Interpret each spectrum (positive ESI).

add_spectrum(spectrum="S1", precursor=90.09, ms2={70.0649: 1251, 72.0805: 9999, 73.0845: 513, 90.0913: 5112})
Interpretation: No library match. Formula: undetermined. Low-mass fragments fit 72.0805 C4H10N+. Retention time: 16.2 min.

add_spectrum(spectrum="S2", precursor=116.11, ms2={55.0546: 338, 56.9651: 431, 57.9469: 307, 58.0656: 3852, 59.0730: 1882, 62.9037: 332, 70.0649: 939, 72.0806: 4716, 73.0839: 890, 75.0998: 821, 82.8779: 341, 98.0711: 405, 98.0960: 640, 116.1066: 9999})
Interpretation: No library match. Formula: undetermined. Retention time: 15.9 min.

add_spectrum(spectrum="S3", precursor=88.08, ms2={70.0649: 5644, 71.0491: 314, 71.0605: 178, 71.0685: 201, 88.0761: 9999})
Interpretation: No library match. Formula: undetermined. Retention time: 16.2 min.

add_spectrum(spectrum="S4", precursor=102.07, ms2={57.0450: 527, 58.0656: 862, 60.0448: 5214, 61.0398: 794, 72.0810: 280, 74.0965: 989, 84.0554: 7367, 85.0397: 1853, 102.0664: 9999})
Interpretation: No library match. Formula: undetermined. Retention time: 16.6 min.

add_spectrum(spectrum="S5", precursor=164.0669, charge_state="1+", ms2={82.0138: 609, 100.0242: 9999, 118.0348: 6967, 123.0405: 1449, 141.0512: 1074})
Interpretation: Likely magnesium adduct ion: MgC6H10N3O+. (p = 0.56). Retention time: 16.6 min.

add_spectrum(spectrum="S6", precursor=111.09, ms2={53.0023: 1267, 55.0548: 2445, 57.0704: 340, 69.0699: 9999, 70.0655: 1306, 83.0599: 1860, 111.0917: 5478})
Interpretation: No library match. Formula: undetermined. Low-mass fragments fit 83.0599 C4H7N2+, 69.0699 C5H9+. Retention time: 16.4 min.

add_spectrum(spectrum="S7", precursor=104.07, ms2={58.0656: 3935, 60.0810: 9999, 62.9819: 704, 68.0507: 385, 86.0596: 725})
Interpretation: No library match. Formula: undetermined. Low-mass fragments fit 86.0596 C4H8NO+, 60.0810 C3H10N+, 58.0656 C3H8N+. Retention time: 16.5 min.

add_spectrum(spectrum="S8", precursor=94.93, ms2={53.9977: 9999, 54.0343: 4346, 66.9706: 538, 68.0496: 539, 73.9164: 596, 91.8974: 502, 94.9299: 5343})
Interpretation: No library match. Formula: undetermined. Retention time: 16.1 min.

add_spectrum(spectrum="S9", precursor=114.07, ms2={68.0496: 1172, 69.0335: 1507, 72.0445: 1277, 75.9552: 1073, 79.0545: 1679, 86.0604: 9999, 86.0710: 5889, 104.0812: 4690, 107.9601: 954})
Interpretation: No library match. Formula: undetermined. Retention time: 16.0 min.

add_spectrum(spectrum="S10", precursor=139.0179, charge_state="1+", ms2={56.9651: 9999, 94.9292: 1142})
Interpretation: Likely inorganic or metal-containing ion. (p = 0.80). Retention time: 16.0 min.

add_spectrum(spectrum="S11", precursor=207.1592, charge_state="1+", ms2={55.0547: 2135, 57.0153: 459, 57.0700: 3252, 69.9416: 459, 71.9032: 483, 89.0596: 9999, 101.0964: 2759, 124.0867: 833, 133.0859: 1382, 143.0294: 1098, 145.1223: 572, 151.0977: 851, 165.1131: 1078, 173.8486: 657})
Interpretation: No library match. Formula: undetermined. Low-mass fragments fit 151.0977 C7H11N4+, 145.1223 C8H17O2+, 133.0859 C6H13O3+, 124.0867 C6H10N3+, 101.0964 C6H13O+, 89.0596 C4H9O2+, 57.0700 C4H9+. Retention time: 16.7 min.

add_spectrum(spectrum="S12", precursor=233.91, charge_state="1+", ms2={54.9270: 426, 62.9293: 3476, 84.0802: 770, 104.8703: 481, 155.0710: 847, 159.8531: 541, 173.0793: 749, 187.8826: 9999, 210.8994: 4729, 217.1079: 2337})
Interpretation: Likely inorganic or metal-containing ion. (p = 0.80). Retention time: 16.7 min.

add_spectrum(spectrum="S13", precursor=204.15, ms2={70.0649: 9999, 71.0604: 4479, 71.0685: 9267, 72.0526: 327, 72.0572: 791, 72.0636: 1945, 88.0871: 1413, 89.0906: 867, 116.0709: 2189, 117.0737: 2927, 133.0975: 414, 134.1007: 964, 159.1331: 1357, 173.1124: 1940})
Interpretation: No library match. Formula: undetermined. Low-mass fragments fit 71.0604 C3H7N2+, 70.0649 C4H8N+. Retention time: 16.2 min.

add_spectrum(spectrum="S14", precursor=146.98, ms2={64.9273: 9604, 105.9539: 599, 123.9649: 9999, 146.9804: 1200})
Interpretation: Likely inorganic or metal-containing ion. (p = 0.80). Retention time: 16.1 min.

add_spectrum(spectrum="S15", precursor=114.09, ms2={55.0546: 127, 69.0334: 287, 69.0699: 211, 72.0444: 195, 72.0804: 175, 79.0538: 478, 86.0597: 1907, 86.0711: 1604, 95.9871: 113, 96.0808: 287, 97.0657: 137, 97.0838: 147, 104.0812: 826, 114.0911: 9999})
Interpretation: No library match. Formula: undetermined. Low-mass fragments fit 96.0808 C6H10N+, 86.0711 C3H8N3+, 86.0597 C4H8NO+, 72.0804 C4H10N+, 72.0444 C3H6NO+, 69.0699 C5H9+, 69.0334 C4H5O+, 55.0546 C4H7+. Retention time: 16.6 min.

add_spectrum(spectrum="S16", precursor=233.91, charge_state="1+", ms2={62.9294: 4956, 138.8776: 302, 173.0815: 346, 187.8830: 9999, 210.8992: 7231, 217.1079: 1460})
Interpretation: Likely inorganic or metal-containing ion. (p = 0.80). Retention time: 15.9 min.

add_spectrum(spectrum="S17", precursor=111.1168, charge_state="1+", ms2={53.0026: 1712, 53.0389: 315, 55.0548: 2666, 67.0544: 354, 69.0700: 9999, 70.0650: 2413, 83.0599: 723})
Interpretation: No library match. Formula: undetermined. Low-mass fragments fit 69.0700 C5H9+, 55.0548 C4H7+. Retention time: 16.2 min.

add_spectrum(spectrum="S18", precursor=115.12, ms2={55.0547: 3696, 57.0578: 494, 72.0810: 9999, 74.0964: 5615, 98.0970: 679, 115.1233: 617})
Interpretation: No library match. Formula: undetermined. Retention time: 16.4 min.

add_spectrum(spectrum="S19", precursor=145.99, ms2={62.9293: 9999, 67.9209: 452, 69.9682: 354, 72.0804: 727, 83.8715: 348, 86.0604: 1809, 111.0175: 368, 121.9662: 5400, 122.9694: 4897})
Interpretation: Likely inorganic or metal-containing ion. (p = 0.80). Retention time: 16.3 min.

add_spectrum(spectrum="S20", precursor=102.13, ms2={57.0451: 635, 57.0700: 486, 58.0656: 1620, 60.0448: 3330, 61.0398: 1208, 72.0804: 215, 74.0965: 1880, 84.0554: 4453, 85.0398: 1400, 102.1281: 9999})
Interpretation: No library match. Formula: undetermined. Low-mass fragments fit 58.0656 C3H8N+. Retention time: 16.3 min.

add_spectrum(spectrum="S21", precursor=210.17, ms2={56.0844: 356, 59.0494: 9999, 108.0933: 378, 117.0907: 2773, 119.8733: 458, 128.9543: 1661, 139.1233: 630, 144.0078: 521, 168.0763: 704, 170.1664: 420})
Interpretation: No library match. Formula: undetermined. Low-mass fragments fit 139.1233 C8H15N2+. Retention time: 16.5 min.

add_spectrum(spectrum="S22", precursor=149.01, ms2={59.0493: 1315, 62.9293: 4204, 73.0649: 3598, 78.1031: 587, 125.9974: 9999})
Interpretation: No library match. Formula: undetermined. Retention time: 16.6 min.

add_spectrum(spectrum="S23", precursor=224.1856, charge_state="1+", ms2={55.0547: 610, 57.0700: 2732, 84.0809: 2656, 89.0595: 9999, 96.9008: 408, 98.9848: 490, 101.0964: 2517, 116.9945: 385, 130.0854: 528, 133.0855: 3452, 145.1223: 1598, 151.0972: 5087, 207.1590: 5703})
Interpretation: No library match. Formula: undetermined. Retention time: 16.4 min.

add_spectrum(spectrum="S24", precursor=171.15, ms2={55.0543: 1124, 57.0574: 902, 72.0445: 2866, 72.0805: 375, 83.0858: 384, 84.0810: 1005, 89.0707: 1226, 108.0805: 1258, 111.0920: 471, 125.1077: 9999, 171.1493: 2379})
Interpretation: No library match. Formula: undetermined. Low-mass fragments fit 125.1077 C7H13N2+, 89.0707 C3H9N2O+, 84.0810 C5H10N+, 72.0445 C3H6NO+, 55.0543 C4H7+. Retention time: 16.4 min.

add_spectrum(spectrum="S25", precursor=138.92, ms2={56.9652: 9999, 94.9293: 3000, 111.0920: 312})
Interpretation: Likely inorganic or metal-containing ion. (p = 0.80). Retention time: 15.9 min.

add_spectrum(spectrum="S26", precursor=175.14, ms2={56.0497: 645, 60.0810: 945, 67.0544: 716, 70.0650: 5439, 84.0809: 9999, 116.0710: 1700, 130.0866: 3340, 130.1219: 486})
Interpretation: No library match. Formula: undetermined. Retention time: 15.8 min.

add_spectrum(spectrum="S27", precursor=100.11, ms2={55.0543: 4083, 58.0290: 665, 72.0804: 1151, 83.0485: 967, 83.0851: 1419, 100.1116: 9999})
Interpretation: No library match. Formula: undetermined. Low-mass fragments fit 83.0851 C6H11+, 72.0804 C4H10N+. Retention time: 16.1 min.

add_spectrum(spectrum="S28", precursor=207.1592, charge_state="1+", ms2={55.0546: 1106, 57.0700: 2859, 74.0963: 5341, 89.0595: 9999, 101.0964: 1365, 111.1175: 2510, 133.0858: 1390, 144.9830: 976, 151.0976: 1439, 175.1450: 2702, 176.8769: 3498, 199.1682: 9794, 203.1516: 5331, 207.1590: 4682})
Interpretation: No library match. Formula: undetermined. Low-mass fragments fit 151.0976 C7H11N4+, 133.0858 C6H13O3+, 101.0964 C6H13O+, 89.0595 C4H9O2+, 74.0963 C4H12N+, 57.0700 C4H9+. Retention time: 15.9 min.

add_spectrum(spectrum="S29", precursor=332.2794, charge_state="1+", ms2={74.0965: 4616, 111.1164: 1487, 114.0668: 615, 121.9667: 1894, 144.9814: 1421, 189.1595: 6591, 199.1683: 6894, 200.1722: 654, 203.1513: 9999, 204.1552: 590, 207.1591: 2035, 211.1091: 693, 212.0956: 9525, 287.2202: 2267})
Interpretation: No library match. Formula: undetermined. Low-mass fragments fit 111.1164 C8H15+, 74.0965 C4H12N+. Retention time: 16.4 min.

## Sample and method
Organism or sample type: Homo sapiens
MS platform: Q Exactive
Study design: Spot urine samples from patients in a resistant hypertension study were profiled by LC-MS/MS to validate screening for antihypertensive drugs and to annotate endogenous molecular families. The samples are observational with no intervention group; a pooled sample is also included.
Material: urine
Smoking: NonSmoker
Method: pHILIC, Q Exactive, positive mode MS/MS
Clinical group: resistant hypertension patients
Extract: chloroform/methanol/water (1:3:1)
Project: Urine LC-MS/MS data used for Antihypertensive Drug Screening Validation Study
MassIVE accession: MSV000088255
